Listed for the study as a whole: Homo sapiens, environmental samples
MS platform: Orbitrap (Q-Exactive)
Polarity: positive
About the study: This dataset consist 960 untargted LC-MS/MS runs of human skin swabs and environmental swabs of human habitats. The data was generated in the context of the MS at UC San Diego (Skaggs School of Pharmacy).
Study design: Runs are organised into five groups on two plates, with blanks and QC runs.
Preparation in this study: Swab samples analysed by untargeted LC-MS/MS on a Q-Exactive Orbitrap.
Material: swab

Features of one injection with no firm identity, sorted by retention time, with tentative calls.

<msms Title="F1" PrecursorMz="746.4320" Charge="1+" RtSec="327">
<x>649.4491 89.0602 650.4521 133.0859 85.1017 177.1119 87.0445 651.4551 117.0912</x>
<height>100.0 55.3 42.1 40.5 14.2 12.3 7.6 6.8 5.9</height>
<ann>"C32H66NaO11+" "C4H9O2+" "" "C6H13O3+" "C6H13+" "C8H17O4+" "C4H7O2+" "" "C6H13O2+"</ann>
</msms>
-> Ion formula probably C32H69NNaO14S+. Another ion of the same compound would help confirm this.

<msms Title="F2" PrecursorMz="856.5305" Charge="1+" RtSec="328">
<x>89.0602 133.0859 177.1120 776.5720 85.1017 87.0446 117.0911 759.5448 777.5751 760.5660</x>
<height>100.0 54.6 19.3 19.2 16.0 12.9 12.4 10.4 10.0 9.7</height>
<ann>"C4H9O2+" "C6H13O3+" "C8H17O4+" "" "C6H13+" "C4H7O2+" "C6H13O2+" "C38H79O14+" "" ""</ann>
</msms>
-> Tentatively CCCCCCCCCCCCOCCOCCOCCOCCOCCOCCOCCOCCOCCOCCOCCOCCOCCOS(=O)(=O)O or a related isomer (C38H78O17S, [M+NH4]+).
Chance of each structure for C38H78O17S [M+NH4]+: CCCCCCCCCCCCOCCOCCOCCOCCOCCOCCOCCOCCOCCOCCOCCOCCOCCOS(=O)(=O)O 0.52 | not listed 0.48

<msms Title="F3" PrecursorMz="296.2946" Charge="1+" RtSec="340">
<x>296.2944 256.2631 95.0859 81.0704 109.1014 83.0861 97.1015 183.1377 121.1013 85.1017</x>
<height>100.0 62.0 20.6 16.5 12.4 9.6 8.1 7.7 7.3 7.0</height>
<ann>"C19H38NO+ precursor" "C16H34NO+" "C7H11+" "C6H9+" "C8H13+" "C6H11+" "C7H13+" "" "C9H13+" "C6H13+"</ann>
</msms>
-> Ion formula probably C19H38NO+.

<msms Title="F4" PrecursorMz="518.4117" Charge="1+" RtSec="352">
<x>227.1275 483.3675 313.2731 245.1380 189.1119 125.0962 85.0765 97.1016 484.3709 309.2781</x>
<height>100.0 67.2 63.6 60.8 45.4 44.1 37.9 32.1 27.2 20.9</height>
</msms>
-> Low-mass fragments fit 97.1016 C7H13+, 85.0765 C4H9N2+.

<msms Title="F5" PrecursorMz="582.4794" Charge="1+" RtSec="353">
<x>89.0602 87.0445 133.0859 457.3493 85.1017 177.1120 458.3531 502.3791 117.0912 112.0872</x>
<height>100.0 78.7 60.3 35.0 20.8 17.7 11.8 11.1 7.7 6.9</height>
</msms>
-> Low-mass fragments fit 133.0859 C6H13O3+, 117.0912 C6H13O2+, 112.0872 C5H10N3+, 89.0602 C4H9O2+, 87.0445 C4H7O2+, 85.1017 C6H13+. Commonly read as 133.0859 (polyethylene glycol unit), 89.0602 (polyethylene glycol unit), though other structures fit.

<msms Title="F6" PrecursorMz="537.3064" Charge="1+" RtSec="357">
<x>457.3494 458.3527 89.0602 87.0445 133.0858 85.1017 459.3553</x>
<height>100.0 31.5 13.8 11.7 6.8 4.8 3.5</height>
<ann>"C24H50NaO6+" "" "C4H9O2+" "C4H7O2+" "C6H13O3+" "C6H13+" ""</ann>
</msms>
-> [M+Na]+ of C24H50O9S; probably CCCCCCCCCCCCCCOCCOCCOCCOCCOCCOS(=O)(=O)O or a near isomer.
Chance of each structure for C24H50O9S [M+Na]+: CCCCCCCCCCCCCCOCCOCCOCCOCCOCCOS(=O)(=O)O 0.71 | not listed 0.29

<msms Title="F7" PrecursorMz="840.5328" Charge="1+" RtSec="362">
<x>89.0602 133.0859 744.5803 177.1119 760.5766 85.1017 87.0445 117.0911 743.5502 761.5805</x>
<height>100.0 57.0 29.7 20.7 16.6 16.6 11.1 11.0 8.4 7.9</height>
<ann>"C4H9O2+" "C6H13O3+" "" "C8H17O4+" "" "C6H13+" "C4H7O2+" "C6H13O2+" "C38H79O13+" ""</ann>
</msms>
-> Tentatively CCCCCCCCCCCCCCOCCOCCOCCOCCOCCOCCOCCOCCOCCOCCOCCOCCOS(=O)(=O)O or a related isomer (C38H78O16S, [M+NH4]+).
Chance of each structure for C38H78O16S [M+NH4]+: CCCCCCCCCCCCCCOCCOCCOCCOCCOCCOCCOCCOCCOCCOCCOCCOCCOS(=O)(=O)O 0.63 | not listed 0.37

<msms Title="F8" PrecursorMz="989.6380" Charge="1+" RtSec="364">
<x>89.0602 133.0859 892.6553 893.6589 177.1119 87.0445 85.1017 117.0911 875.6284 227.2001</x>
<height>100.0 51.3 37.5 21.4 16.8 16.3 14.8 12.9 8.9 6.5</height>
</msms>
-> Low-mass fragments fit 133.0859 C6H13O3+, 117.0911 C6H13O2+, 89.0602 C4H9O2+, 87.0445 C4H7O2+, 85.1017 C6H13+. Commonly read as 133.0859 (polyethylene glycol unit), 89.0602 (polyethylene glycol unit), though other structures fit.

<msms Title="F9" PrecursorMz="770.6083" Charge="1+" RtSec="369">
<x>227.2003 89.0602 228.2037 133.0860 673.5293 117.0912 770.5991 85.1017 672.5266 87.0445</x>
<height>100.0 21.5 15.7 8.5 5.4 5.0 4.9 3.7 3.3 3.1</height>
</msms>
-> Low-mass fragments fit 133.0860 C6H13O3+, 89.0602 C4H9O2+. Commonly read as 89.0602 (polyethylene glycol unit), though other structures fit.
